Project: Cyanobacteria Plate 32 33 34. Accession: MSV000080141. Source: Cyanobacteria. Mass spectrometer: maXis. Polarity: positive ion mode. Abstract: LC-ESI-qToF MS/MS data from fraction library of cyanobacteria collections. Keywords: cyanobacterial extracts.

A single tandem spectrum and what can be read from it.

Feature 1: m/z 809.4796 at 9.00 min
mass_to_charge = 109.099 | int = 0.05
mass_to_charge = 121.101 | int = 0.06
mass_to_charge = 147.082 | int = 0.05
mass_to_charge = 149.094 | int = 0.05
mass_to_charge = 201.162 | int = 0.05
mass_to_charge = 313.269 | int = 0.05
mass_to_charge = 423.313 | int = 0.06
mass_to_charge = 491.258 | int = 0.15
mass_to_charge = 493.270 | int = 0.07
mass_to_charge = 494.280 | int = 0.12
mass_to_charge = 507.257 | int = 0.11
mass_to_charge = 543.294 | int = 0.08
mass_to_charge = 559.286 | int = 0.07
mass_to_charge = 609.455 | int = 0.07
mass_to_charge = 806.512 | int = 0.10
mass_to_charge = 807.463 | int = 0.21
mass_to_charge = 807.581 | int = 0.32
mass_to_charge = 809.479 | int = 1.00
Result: Low-mass fragments fit 121.101 C9H13+. No formula scored well. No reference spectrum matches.
